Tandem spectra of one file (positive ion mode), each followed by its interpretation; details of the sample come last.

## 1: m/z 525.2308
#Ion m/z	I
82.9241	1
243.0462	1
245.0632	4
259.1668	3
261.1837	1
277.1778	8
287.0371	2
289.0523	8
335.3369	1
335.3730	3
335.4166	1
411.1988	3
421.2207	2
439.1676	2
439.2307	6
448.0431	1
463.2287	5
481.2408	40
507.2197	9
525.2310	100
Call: Likely formula C24H38O11 ([M+Na]+, ion C24H38NaO11+). This scan alone may not settle the call. Confidence 0.91. RT = 5.5 min.
Peak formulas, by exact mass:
  245.0632: C8H14NaO7+
  259.1668: C15H24NaO2+
  277.1778: C15H26NaO3+
  287.0371: C9H12NaO9+
  289.0523: C9H14NaO9+
  411.1988: C19H32NaO8+ loss of C5H6O3
  439.2307: C21H36NaO8+ loss of C3H2O3
  463.2287: C23H36NaO8+ loss of CH2O3
  481.2408: C23H38NaO9+ loss of CO2
  507.2197: C24H36NaO10+ loss of H2O
  525.2310: C24H38NaO11+ precursor

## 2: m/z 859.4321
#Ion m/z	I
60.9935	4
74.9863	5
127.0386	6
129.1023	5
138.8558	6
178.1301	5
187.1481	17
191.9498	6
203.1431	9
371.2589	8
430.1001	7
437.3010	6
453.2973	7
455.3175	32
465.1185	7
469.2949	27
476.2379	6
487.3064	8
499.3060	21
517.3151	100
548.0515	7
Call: Ion formula probably C42H67O18+. Confidence 0.85. RT = 5.6 min.
Peak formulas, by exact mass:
  127.0386: C6H7O3+
  187.1481: C14H19+
  203.1431: C14H19O+
  371.2589: C24H35O3+
  455.3175: C29H43O4+
  465.1185: C25H21O9+
  469.2949: C29H41O5+
  487.3064: C29H43O6+
  499.3060: C30H43O6+
  517.3151: C30H45O7+

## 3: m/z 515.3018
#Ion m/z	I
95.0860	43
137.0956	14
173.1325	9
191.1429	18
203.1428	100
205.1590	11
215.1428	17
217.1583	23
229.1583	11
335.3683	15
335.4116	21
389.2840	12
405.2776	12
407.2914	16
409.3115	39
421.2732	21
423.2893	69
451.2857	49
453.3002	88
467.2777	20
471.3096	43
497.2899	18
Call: Neutral losses: H2O to 497.2899, CH2O2 + H2O to 451.2857. Candidate ion formulas, none certain: C30H43O7+ (88% of fragment height). If C30H43O7+: main product ions: 497.2899 C30H41O6+, 471.3096 C29H43O5+, 467.2777 C29H39O5+, 453.3002 C29H41O4+, 451.2857 C29H39O4+, 423.2893 C28H39O3+, 421.2732 C28H37O3+, 409.3115 C28H41O2+, 405.2776 C28H37O2+, 389.2840 C28H37O+, 229.1583 C16H21O+, 217.1583 C15H21O+, 215.1428 C15H19O+, 205.1590 C14H21O+, 203.1428 C14H19O+, 191.1429 C13H19O+, 173.1325 C13H17+, 137.0956 C9H13O+, 95.0860 C7H11+. RT = 5.7 min

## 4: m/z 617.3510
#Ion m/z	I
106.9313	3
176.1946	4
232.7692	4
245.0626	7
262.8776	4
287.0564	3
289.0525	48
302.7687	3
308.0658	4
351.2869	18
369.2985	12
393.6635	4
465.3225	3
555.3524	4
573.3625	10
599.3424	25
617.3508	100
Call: Likely formula C29H54O12 ([M+Na]+, ion C29H54NaO12+). Confidence 0.86. RT = 5.7 min.
Peak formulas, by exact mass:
  245.0626: C8H14NaO7+
  289.0525: C9H14NaO9+
  351.2869: C20H40NaO3+
  465.3225: C27H45O6+ loss of C2H9NaO6
  555.3524: C28H52NaO9+ loss of CH2O3
  573.3625: C28H54NaO10+ loss of CO2
  599.3424: C29H52NaO11+ loss of H2O
  617.3508: C29H54NaO12+ precursor

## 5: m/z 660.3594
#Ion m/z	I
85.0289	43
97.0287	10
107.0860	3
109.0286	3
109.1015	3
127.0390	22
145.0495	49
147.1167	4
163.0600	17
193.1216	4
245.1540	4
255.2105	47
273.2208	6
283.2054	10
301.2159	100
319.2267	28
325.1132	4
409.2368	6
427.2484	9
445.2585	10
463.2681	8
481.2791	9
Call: [M+NH4]+ of C32H50O13; a weak lead is Steviolbioside, C=C1CC23CCC4C(C)(C(=O)O)CCCC4(C)C2CCC1(OC1OC(CO)C(O)C(O)C1OC1OC(CO)C(O)C(O)C1O)C3 or something close to it. Confidence 0.69. RT = 5.8 min.
Chance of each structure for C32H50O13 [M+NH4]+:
  Steviolbioside, C=C1CC23CCC4C(C)(C(=O)O)CCCC4(C)C2CCC1(OC1OC(CO)C(O)C(O)C1OC1OC(CO)C(O)C(O)C1O)C3 (0.24)
  something else (0.76)
Peak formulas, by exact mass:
  85.0289: C4H5O2+
  97.0287: C5H5O2+
  127.0390: C6H7O3+
  145.0495: C6H9O4+
  163.0600: C6H11O5+
  193.1216: C12H17O2+
  255.2105: C19H27+
  273.2208: C19H29O+
  283.2054: C20H27O+
  301.2159: C20H29O2+
  319.2267: C20H31O3+
  325.1132: C12H21O10+
  463.2681: C26H39O7+ loss of C6H15NO6
  481.2791: C26H41O8+ loss of C6H13NO5

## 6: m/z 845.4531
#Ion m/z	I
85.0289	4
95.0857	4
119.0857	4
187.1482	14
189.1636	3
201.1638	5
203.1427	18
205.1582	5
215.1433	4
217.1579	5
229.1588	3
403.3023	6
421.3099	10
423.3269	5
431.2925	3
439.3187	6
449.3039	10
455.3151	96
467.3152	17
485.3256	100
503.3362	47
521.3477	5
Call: [M+H]+ of C42H68O17; a weak lead is CC1(C)CCC2(C(=O)O)C(O)CC3(C)C(=CCC4C5(C)CC(O)C(OC6OC(CO)C(O)C(O)C6OC6OC(CO)C(O)C(O)C6O)C(CO)(CO)C5CCC43C)C2C1 or something close to it. Class: Prenol lipids. Confidence 0.52. RT = 5.9 min.
Chance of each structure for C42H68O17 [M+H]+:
  Platycoside K, CC1(C)CCC2(C(=O)O)C(O)CC3(C)C(=CCC4C5(C)CC(O)C(OC6OC(CO)C(O)C(OC7OC(CO)C(O)C(O)C7O)C6O)C(CO)(CO)C5CCC43C)C2C1 (0.24)
  CC1(C)CCC2(C(=O)O)C(O)CC3(C)C(=CCC4C5(C)CC(O)C(OC6OC(CO)C(O)C(O)C6OC6OC(CO)C(O)C(O)C6O)C(CO)(CO)C5CCC43C)C2C1 (0.07)
  something else (0.69)
Peak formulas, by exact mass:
  85.0289: C4H5O2+
  95.0857: C7H11+
  119.0857: C9H11+
  187.1482: C14H19+
  201.1638: C15H21+
  203.1427: C14H19O+
  205.1582: C14H21O+
  217.1579: C15H21O+
  421.3099: C29H41O2+
  423.3269: C29H43O2+
  439.3187: C29H43O3+
  449.3039: C30H41O3+
  455.3151: C29H43O4+
  467.3152: C30H43O4+
  485.3256: C30H45O5+
  503.3362: C30H47O6+
  521.3477: C30H49O7+

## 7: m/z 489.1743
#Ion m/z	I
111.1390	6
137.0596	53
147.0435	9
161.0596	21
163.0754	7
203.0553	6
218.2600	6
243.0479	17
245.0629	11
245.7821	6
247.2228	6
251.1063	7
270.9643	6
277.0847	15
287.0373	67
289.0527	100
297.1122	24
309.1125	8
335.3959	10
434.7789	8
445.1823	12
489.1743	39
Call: Likely formula C23H30O10 ([M+Na]+, ion C23H30NaO10+). Confidence 0.76. RT = 5.9 min.
Peak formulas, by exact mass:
  137.0596: C8H9O2+
  147.0435: C9H7O2+
  161.0596: C10H9O2+
  163.0754: C10H11O2+
  203.0553: C8H11O6+
  243.0479: C8H12NaO7+
  245.0629: C8H14NaO7+
  251.1063: C17H15O2+
  277.0847: C16H14NaO3+
  287.0373: C9H12NaO9+
  289.0527: C9H14NaO9+
  297.1122: C18H17O4+ loss of C5H13NaO6
  445.1823: C22H30NaO8+ loss of CO2
  489.1743: C23H30NaO10+ precursor

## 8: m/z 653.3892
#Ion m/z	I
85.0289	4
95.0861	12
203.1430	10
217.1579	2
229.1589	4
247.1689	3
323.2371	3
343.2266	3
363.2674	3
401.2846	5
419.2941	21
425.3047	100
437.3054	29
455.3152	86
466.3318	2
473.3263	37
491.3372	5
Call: Likely formula C35H56O11 ([M+H]+, ion C35H57O11+). Class: Steroids and steroid derivatives. Confidence 0.84. RT = 6.1 min.
Peak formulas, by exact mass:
  95.0861: C7H11+
  203.1430: C14H19O+
  425.3047: C28H41O3+
  455.3152: C29H43O4+ loss of C6H14O7
  473.3263: C29H45O5+ loss of C6H12O6
  491.3372: C29H47O6+ loss of C6H10O5

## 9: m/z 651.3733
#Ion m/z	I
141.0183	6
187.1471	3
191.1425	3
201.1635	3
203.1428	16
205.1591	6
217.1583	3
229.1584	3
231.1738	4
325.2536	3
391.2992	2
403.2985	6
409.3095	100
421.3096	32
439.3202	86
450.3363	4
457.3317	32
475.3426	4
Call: Likely formula C35H54O11 ([M+H]+, ion C35H55O11+). Confidence 0.86. RT = 7.3 min.
Peak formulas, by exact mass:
  141.0183: C6H5O4+
  203.1428: C14H19O+
  205.1591: C14H21O+
  231.1738: C16H23O+
  409.3095: C28H41O2+
  421.3096: C29H41O2+
  439.3202: C29H43O3+
  457.3317: C29H45O4+ loss of C6H10O7

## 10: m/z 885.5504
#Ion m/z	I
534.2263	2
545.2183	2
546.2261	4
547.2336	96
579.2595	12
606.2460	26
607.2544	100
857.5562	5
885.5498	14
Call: [M+H]+ of C55H72N4O6; a weak lead is Pheophytin-b, C=Cc1c(C)c2cc3nc(c4c5[nH]c(cc6nc(cc1[nH]2)C(C=O)=C6CC)c(C)c5C(=O)C4C(=O)OC)C(CCC(=O)OCC=C(C)CCCC(C)CCCC(C)CCCC(C)C)C3C or something close to it. Class: Tetrapyrroles and derivatives. Confidence 0.67. RT = 7.7 min.
Chance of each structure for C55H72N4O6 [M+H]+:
  Pheophytin-b, C=Cc1c(C)c2cc3nc(c4c5[nH]c(cc6nc(cc1[nH]2)C(C=O)=C6CC)c(C)c5C(=O)C4C(=O)OC)C(CCC(=O)OCC=C(C)CCCC(C)CCCC(C)CCCC(C)C)C3C (0.67)
  something else (0.33)
Peak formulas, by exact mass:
  546.2261: C35H32NO5+
  547.2336: C33H31N4O4+
  579.2595: C34H35N4O5+
  606.2460: C35H34N4O6+•
  607.2544: C35H35N4O6+
  857.5562: C54H73N4O5+ loss of CO
  885.5498: C55H73N4O6+ precursor

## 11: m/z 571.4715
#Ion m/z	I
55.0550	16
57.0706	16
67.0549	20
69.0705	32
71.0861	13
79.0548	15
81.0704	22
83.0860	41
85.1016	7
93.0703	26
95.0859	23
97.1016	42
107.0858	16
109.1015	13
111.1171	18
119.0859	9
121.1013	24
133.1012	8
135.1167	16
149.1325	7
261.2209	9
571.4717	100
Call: Ion formula probably C37H63O4+. RT = 7.8 min.
Peak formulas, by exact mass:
  55.0550: C4H7+
  57.0706: C4H9+
  67.0549: C5H7+
  69.0705: C5H9+
  71.0861: C5H11+
  79.0548: C6H7+
  81.0704: C6H9+
  83.0860: C6H11+
  85.1016: C6H13+
  93.0703: C7H9+
  95.0859: C7H11+
  97.1016: C7H13+
  107.0858: C8H11+
  109.1015: C8H13+
  111.1171: C8H15+
  119.0859: C9H11+
  121.1013: C9H13+
  133.1012: C10H13+
  135.1167: C10H15+
  149.1325: C11H17+
  261.2209: C18H29O+
  571.4717: C37H63O4+ precursor

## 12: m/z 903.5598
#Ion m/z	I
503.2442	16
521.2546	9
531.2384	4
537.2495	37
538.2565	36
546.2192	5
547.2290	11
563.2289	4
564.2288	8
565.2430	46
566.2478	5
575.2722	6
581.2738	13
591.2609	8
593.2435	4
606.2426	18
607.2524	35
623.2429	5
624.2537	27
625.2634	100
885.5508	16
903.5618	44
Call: [M+H]+ of C55H74N4O7; a weak lead is C=Cc1c(C)c2cc3nc(c4c5nc(cc6[nH]c(cc1[nH]2)c(C)c6CC)C(C)=C5C(=O)OC4(O)C(=O)OC)C(CCC(=O)OCC=C(C)CCCC(C)CCCC(C)CCCC(C)C)C3C or something close to it. Class: Tetrapyrroles and derivatives. Confidence 0.62. RT = 7.8 min.
Chance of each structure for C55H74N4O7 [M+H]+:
  C=Cc1c(C)c2cc3nc(c4c5nc(cc6[nH]c(cc1[nH]2)c(C)c6CC)C(C)=C5C(=O)OC4(O)C(=O)OC)C(CCC(=O)OCC=C(C)CCCC(C)CCCC(C)CCCC(C)C)C3C (0.62)
  something else (0.38)
Peak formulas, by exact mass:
  537.2495: C32H33N4O4+
  547.2290: C30H33N3O7+•
  563.2289: C33H31N4O5+
  565.2430: C33H33N4O5+
  575.2722: C33H39N2O7+
  581.2738: C34H37N4O5+
  591.2609: C35H35N4O5+
  607.2524: C35H35N4O6+
  625.2634: C35H37N4O7+
  885.5508: C55H73N4O6+ loss of H2O
  903.5618: C55H75N4O7+ precursor

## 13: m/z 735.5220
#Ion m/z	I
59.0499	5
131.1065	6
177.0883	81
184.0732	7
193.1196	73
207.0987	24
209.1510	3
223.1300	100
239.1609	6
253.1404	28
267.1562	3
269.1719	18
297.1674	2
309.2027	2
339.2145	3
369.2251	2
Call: Ion formula probably C37H76NaO12+. This ion alone may not settle the call. Confidence 0.62. RT = 8.0 min.
Peak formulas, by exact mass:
  59.0499: C3H7O+
  131.1065: C7H15O2+
  239.1609: C12H24NaO3+
  269.1719: C13H26NaO4+

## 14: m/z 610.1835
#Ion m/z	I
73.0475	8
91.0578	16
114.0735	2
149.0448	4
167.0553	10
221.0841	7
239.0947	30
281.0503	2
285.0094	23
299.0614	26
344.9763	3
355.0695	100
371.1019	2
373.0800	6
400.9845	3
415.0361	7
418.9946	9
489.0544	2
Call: Likely siloxane background ion. Confidence 0.95. RT = 8.1 min

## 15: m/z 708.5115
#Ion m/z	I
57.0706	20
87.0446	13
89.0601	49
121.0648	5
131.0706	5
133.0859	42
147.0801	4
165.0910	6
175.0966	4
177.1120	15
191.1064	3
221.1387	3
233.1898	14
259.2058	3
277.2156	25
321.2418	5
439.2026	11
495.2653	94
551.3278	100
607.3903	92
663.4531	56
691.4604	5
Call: Neutral losses: C2H7N to 663.4531. Low-mass fragments fit 133.0859 C6H13O3+, 131.0706 C6H11O3+, 89.0601 C4H9O2+, 87.0446 C4H7O2+, 57.0706 C4H9+. RT = 8.2 min

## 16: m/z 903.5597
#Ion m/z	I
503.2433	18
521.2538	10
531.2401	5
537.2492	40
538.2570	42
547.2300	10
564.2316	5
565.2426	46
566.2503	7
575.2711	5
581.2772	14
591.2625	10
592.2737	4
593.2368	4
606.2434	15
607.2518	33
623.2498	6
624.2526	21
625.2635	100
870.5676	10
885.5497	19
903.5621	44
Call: [M+H]+ of C55H74N4O7; a weak lead is C=Cc1c(C)c2cc3nc(c4c5nc(cc6[nH]c(cc1[nH]2)c(C)c6CC)C(C)=C5C(=O)OC4(O)C(=O)OC)C(CCC(=O)OCC=C(C)CCCC(C)CCCC(C)CCCC(C)C)C3C or something close to it. Class: Tetrapyrroles and derivatives. Confidence 0.62. RT = 8.4 min.
Chance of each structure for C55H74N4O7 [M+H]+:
  C=Cc1c(C)c2cc3nc(c4c5nc(cc6[nH]c(cc1[nH]2)c(C)c6CC)C(C)=C5C(=O)OC4(O)C(=O)OC)C(CCC(=O)OCC=C(C)CCCC(C)CCCC(C)CCCC(C)C)C3C (0.62)
  something else (0.38)
Peak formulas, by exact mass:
  537.2492: C32H33N4O4+
  565.2426: C33H33N4O5+
  581.2772: C34H37N4O5+
  591.2625: C35H35N4O5+
  593.2368: C34H33N4O6+
  607.2518: C35H35N4O6+
  623.2498: C35H35N4O7+
  625.2635: C35H37N4O7+
  885.5497: C55H73N4O6+ loss of H2O
  903.5621: C55H75N4O7+ precursor

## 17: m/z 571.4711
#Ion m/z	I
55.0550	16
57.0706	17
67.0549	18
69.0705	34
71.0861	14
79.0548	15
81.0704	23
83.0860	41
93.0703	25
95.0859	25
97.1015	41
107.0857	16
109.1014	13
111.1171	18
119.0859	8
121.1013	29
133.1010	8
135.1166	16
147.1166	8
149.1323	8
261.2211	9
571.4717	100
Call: Ion formula probably C37H63O4+. RT = 8.4 min.
Peak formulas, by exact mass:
  55.0550: C4H7+
  57.0706: C4H9+
  67.0549: C5H7+
  69.0705: C5H9+
  71.0861: C5H11+
  79.0548: C6H7+
  81.0704: C6H9+
  83.0860: C6H11+
  93.0703: C7H9+
  95.0859: C7H11+
  97.1015: C7H13+
  107.0857: C8H11+
  109.1014: C8H13+
  111.1171: C8H15+
  119.0859: C9H11+
  121.1013: C9H13+
  133.1010: C10H13+
  135.1166: C10H15+
  147.1166: C11H15+
  149.1323: C11H17+
  261.2211: C18H29O+
  571.4717: C37H63O4+ precursor

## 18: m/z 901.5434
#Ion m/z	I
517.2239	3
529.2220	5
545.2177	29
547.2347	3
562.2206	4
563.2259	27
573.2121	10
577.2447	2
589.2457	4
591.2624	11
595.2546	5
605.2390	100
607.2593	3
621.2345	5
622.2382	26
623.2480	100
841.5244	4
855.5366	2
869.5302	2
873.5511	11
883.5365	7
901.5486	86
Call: Ion formula probably C55H73N4O7+. Confidence 0.64. RT = 8.4 min.
Chance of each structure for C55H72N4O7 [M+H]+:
  C=Cc1c(C)c2cc3nc(c4c5[nH]c(cc6nc(cc1[nH]2)C(C=O)=C6CC)c(C)c5C(=O)C4(O)C(=O)OC)C(CCC(=O)OCC=C(C)CCCC(C)CCCC(C)CCCC(C)C)C3C (0.43)
  something else (0.57)
Peak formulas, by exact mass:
  545.2177: C33H29N4O4+
  562.2206: C35H32NO6+
  563.2259: C33H31N4O5+
  573.2121: C34H29N4O5+
  591.2624: C35H35N4O5+
  595.2546: C34H35N4O6+
  605.2390: C35H33N4O6+
  621.2345: C35H33N4O7+
  623.2480: C35H35N4O7+
  841.5244: C53H69N4O5+ loss of C2H4O2
  873.5511: C54H73N4O6+ loss of CO
  883.5365: C55H71N4O6+ loss of H2O
  901.5486: C55H73N4O7+ precursor

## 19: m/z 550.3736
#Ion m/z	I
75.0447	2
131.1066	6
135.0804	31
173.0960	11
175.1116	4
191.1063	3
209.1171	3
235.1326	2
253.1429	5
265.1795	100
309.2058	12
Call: Tentatively CCCCOCCOCC(O)COc1ccc(C(C)(C)c2ccc(OCC(O)COCCCC)cc2)cc1 (C31H48O7, [M+NH4]+). Class: Benzene and substituted derivatives. Confidence 0.65. RT = 8.4 min.
Chance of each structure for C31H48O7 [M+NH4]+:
  CCCCOCCOCC(O)COc1ccc(C(C)(C)c2ccc(OCC(O)COCCCC)cc2)cc1 (0.65)
  CC(C)COCCOCC(O)COc1ccc(C(C)(C)c2ccc(OCC(O)COCC(C)C)cc2)cc1 (in silico) (0.03)
  something else (0.32)
Peak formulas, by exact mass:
  131.1066: C7H15O2+
  135.0804: C9H11O+
  173.0960: C12H13O+
  253.1429: C14H21O4+
  265.1795: C16H25O3+
  309.2058: C18H29O4+

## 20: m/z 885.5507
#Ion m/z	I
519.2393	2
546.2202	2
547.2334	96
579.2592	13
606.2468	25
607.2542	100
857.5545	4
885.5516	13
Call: [M+H]+ of C55H72N4O6; a weak lead is Pheophytin-b, C=Cc1c(C)c2cc3nc(c4c5[nH]c(cc6nc(cc1[nH]2)C(C=O)=C6CC)c(C)c5C(=O)C4C(=O)OC)C(CCC(=O)OCC=C(C)CCCC(C)CCCC(C)CCCC(C)C)C3C or something close to it. Class: Tetrapyrroles and derivatives. Confidence 0.67. RT = 8.4 min.
Chance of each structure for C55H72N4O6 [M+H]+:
  Pheophytin-b, C=Cc1c(C)c2cc3nc(c4c5[nH]c(cc6nc(cc1[nH]2)C(C=O)=C6CC)c(C)c5C(=O)C4C(=O)OC)C(CCC(=O)OCC=C(C)CCCC(C)CCCC(C)CCCC(C)C)C3C (0.67)
  something else (0.33)
Peak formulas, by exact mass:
  547.2334: C33H31N4O4+
  579.2592: C34H35N4O5+
  606.2468: C35H34N4O6+•
  607.2542: C35H35N4O6+
  857.5545: C54H73N4O5+ loss of CO
  885.5516: C55H73N4O6+ precursor

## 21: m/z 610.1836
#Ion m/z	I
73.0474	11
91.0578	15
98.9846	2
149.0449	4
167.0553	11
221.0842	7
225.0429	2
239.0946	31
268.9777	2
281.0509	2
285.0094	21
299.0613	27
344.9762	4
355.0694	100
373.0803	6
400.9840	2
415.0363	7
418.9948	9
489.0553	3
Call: Likely siloxane background ion. Confidence 0.95. RT = 8.5 min

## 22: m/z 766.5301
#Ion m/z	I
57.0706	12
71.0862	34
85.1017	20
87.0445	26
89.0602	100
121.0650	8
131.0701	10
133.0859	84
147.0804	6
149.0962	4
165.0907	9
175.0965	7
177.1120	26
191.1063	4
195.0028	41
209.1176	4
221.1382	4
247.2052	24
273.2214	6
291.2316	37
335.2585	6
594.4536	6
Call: [M+NH4]+ of C39H72O13; a weak lead is CCCCCCCCCc1ccc(OCCOCCOCCOCCOCCOCCOCCOCCOCCOCCOCCOCCO)cc1 or something close to it. Confidence 0.52. RT = 8.5 min.
Chance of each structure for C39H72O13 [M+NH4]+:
  CCCCCCCCCc1ccc(OCCOCCOCCOCCOCCOCCOCCOCCOCCOCCOCCOCCO)cc1 (0.33)
  CCCCCCC(C)(C)c1ccc(OCCOCCOCCOCCOCCOCCOCCOCCOCCOCCOCCOCCO)cc1 (0.04)
  something else (0.63)
Peak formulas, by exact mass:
  57.0706: C4H9+
  71.0862: C5H11+
  85.1017: C6H13+
  87.0445: C4H7O2+
  89.0602: C4H9O2+
  121.0650: C8H9O+
  131.0701: C6H11O3+
  133.0859: C6H13O3+
  147.0804: C10H11O+
  149.0962: C10H13O+
  165.0907: C10H13O2+
  175.0965: C8H15O4+
  177.1120: C8H17O4+
  221.1382: C10H21O5+
  247.2052: C17H27O+
  273.2214: C19H29O+
  291.2316: C19H31O2+
  335.2585: C21H35O3+

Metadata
Sample origin: Platycodon grandiflorus
Mass spectrometer: Orbitrap Fusion
Study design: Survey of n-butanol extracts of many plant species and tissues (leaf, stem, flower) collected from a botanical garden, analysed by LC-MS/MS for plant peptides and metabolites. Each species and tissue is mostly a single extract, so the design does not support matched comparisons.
Setting: botanical garden, adult live plants
Material: stem
Project: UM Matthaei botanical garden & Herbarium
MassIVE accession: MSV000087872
